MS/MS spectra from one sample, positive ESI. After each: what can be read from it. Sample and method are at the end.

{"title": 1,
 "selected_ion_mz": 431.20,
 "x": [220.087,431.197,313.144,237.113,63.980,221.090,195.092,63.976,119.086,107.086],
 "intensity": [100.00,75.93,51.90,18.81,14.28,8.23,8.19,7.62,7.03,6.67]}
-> Small ions: 119.086 C9H11+, 107.086 C8H11+. Retention 256 s.

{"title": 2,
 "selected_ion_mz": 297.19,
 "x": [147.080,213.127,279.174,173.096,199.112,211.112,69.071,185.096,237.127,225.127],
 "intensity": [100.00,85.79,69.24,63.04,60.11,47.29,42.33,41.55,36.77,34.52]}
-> Unassigned. Retention 257 s.

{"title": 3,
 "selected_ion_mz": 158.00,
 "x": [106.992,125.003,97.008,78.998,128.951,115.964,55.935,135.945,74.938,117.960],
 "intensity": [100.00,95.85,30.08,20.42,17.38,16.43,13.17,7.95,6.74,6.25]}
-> Likely inorganic or metal-containing ion. This scan alone may not settle the call. Confidence 0.78. Retention 257 s.

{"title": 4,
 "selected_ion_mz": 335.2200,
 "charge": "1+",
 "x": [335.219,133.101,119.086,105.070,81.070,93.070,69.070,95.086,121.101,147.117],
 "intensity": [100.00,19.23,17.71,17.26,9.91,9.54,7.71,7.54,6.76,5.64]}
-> Small ions: 147.117 C11H15+, 133.101 C10H13+, 119.086 C9H11+, 105.070 C8H9+, 95.086 C7H11+, 93.070 C7H9+, 81.070 C6H9+, 69.070 C5H9+. Retention 258 s.

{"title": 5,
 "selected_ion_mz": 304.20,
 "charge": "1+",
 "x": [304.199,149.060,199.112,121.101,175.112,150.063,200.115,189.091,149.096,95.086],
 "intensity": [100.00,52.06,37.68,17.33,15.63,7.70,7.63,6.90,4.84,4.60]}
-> Small ions: 149.096 C10H13O+, 95.086 C7H11+. Retention 258 s.

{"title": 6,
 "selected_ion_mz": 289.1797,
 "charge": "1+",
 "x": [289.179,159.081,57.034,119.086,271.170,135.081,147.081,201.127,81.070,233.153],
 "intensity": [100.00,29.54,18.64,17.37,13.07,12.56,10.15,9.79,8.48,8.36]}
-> Small ions: 135.081 C9H11O+, 119.086 C9H11+, 81.070 C6H9+. Retention 258 s.

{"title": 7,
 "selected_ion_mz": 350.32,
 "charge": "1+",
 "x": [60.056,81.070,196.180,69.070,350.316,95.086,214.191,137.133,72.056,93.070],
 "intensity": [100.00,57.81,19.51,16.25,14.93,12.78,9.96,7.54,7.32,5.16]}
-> Small ions: 137.133 C10H17+, 95.086 C7H11+, 93.070 C7H9+, 81.070 C6H9+, 72.056 C2H6N3+, 69.070 C5H9+. Retention 259 s.

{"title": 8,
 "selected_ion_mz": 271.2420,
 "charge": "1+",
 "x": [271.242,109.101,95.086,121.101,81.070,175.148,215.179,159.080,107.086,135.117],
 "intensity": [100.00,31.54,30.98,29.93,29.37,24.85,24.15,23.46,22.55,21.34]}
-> Small ions: 109.101 C8H13+, 107.086 C8H11+, 95.086 C7H11+, 81.070 C6H9+. Retention 259 s.

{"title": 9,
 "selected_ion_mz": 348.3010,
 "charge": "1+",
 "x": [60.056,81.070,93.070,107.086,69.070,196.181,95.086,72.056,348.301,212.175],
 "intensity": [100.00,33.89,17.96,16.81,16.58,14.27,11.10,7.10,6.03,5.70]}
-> Small ions: 107.086 C8H11+, 95.086 C7H11+, 93.070 C7H9+, 81.070 C6H9+, 72.056 C2H6N3+, 69.070 C5H9+. Retention 259 s.

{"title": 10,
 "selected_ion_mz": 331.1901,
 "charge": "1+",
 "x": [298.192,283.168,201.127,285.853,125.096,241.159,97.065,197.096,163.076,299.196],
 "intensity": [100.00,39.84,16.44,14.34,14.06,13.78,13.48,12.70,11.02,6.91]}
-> Small ions: 125.096 C8H13O+, 97.065 C6H9O+. Retention 260 s.

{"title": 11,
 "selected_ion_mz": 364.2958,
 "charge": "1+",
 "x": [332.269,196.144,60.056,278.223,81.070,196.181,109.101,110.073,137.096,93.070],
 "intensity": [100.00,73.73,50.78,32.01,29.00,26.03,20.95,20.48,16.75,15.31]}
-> Small ions: 137.096 C9H13O+, 109.101 C8H13+, 93.070 C7H9+, 81.070 C6H9+. Retention 261 s.

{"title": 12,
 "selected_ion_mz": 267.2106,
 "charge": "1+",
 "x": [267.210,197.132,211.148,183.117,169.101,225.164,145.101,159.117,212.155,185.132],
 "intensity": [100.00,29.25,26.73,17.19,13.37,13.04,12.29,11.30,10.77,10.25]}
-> Small ions: 169.101 C13H13+, 159.117 C12H15+, 145.101 C11H13+. Retention 261 s.

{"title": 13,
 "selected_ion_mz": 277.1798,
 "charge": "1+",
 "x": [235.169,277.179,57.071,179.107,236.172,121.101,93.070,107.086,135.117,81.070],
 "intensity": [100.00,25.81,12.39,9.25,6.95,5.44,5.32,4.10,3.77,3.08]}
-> Small ions: 93.070 C7H9+, 57.071 C4H9+. Retention 262 s.

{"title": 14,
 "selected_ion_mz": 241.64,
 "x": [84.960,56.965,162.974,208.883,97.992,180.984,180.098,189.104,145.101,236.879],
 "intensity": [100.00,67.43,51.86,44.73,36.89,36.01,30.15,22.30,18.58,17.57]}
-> Unassigned. Retention 262 s.

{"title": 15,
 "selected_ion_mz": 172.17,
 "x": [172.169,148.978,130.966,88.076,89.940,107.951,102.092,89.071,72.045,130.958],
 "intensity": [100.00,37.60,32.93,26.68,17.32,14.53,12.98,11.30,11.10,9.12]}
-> Small ions: 102.092 C5H12NO+, 88.076 C4H10NO+, 72.045 C3H6NO+. Retention 264 s.

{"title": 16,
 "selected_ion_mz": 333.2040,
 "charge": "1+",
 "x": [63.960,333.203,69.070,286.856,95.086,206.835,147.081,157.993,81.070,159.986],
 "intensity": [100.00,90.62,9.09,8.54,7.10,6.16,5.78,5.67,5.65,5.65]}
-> Small ions: 95.086 C7H11+, 81.070 C6H9+, 69.070 C5H9+. Retention 264 s.

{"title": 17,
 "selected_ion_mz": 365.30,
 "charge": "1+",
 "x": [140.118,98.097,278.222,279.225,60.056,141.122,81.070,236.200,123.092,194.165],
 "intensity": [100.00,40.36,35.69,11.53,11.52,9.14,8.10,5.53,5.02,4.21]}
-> Small ions: 140.118 C7H14N3+, 123.092 C7H11N2+, 98.097 C6H12N+, 81.070 C6H9+. Retention 265 s.

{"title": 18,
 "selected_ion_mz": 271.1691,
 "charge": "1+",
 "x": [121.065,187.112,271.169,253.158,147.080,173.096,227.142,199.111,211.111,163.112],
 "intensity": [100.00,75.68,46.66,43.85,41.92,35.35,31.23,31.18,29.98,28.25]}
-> Small ions: 163.112 C11H15O+, 147.080 C10H11O+, 121.065 C8H9O+. Retention 265 s.

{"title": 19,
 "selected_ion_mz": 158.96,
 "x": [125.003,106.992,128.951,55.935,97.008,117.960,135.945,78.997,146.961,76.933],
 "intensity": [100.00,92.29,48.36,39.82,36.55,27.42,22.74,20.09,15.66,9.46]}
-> Reads as calcium adduct ion (CaC4H2NO2Na+). Confidence 0.69. Retention 267 s.

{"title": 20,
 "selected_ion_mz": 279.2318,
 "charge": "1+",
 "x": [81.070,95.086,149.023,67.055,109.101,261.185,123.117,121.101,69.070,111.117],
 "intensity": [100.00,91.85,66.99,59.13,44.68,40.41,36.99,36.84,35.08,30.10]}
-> Small ions: 123.117 C9H15+, 111.117 C8H15+, 109.101 C8H13+, 95.086 C7H11+, 81.070 C6H9+, 69.070 C5H9+, 67.055 C5H7+. Retention 268 s.

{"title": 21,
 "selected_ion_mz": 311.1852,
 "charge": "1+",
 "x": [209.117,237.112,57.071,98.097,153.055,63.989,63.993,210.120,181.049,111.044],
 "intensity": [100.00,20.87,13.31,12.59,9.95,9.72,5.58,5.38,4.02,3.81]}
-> Small ions: 153.055 C8H9O3+, 98.097 C6H12N+. Retention 269 s.

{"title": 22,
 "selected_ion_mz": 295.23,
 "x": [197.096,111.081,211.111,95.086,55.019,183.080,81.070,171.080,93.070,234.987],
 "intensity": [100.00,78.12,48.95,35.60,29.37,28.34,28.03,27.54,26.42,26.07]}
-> Small ions: 95.086 C7H11+, 93.070 C7H9+, 81.070 C6H9+. Retention 270 s.

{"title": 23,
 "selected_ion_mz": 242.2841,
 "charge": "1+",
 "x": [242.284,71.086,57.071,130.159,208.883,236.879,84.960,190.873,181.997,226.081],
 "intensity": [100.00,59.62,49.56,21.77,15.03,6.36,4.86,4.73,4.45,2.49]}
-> Small ions: 130.159 C8H20N+, 71.086 C5H11+, 57.071 C4H9+. Retention 270 s.

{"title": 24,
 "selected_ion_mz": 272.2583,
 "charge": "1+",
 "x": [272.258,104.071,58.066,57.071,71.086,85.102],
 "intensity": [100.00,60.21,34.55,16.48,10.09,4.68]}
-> Small ions: 104.071 C4H10NO2+, 85.102 C6H13+, 71.086 C5H11+, 58.066 C3H8N+. Retention 270 s.

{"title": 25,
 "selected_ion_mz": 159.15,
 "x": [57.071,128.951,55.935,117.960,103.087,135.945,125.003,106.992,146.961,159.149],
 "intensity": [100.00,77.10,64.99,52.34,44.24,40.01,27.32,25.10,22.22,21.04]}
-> Small ions: 103.087 C4H11N2O+. Retention 271 s.

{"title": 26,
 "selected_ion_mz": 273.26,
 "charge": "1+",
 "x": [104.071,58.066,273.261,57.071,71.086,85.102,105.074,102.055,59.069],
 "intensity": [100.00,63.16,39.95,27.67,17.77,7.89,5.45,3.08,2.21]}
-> Small ions: 85.102 C6H13+, 71.086 C5H11+, 58.066 C3H8N+. Retention 271 s.

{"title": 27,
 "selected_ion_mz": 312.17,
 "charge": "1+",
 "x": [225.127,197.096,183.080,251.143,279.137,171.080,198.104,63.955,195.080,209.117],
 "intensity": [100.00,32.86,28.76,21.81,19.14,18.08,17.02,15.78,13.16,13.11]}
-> Unknown. Retention 272 s.

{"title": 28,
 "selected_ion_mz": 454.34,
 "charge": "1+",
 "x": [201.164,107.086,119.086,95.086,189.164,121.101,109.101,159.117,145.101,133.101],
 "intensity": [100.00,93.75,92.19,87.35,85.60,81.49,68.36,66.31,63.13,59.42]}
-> The ion is C30H45O3+. What was isolated is the M+1 isotope of that ion. Confidence 0.98. Retention 273 s.

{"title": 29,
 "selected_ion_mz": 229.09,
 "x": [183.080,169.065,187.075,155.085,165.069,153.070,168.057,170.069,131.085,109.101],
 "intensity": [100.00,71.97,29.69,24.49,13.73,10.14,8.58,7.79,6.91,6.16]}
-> Reads as calcium adduct ion (CaC13H17O+). Confidence 0.52. Retention 274 s.

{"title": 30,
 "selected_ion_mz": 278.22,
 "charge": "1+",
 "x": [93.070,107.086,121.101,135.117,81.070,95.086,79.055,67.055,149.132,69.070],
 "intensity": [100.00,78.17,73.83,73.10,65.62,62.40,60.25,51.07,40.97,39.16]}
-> Small ions: 95.086 C7H11+, 81.070 C6H9+, 69.070 C5H9+, 67.055 C5H7+. Retention 274 s.

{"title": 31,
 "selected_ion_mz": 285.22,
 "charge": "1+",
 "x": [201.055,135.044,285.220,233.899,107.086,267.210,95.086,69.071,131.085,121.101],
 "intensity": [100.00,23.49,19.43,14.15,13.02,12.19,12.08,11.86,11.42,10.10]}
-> Small ions: 131.085 C10H11+, 107.086 C8H11+, 95.086 C7H11+, 69.071 C5H9+. Retention 275 s.

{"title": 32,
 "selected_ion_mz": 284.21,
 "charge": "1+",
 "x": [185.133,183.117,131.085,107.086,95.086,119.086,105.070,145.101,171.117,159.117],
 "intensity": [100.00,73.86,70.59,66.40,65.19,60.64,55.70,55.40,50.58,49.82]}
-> Small ions: 171.117 C13H15+, 159.117 C12H15+, 145.101 C11H13+, 131.085 C10H11+, 119.086 C9H11+, 107.086 C8H11+, 105.070 C8H9+, 95.086 C7H11+. Retention 275 s.

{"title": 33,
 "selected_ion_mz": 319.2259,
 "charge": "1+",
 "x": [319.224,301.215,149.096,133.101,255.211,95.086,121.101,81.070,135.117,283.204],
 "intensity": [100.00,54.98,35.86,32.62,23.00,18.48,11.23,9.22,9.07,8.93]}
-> Small ions: 149.096 C10H13O+, 133.101 C10H13+, 95.086 C7H11+, 81.070 C6H9+. Retention 277 s.

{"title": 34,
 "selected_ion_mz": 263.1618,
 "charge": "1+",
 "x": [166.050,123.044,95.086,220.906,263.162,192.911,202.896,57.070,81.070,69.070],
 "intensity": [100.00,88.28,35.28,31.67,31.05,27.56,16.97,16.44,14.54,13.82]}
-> Small ions: 95.086 C7H11+, 81.070 C6H9+, 69.070 C5H9+, 57.070 C4H9+. Retention 277 s.

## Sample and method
Species: Euphorbiaceae
Instrument: Q-Exactive Plus
Preparation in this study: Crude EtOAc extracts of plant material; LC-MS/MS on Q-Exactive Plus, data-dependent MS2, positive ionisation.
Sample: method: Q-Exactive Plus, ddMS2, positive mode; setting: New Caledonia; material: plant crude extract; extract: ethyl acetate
Study: New Caledonian Euphorbiaceae part2
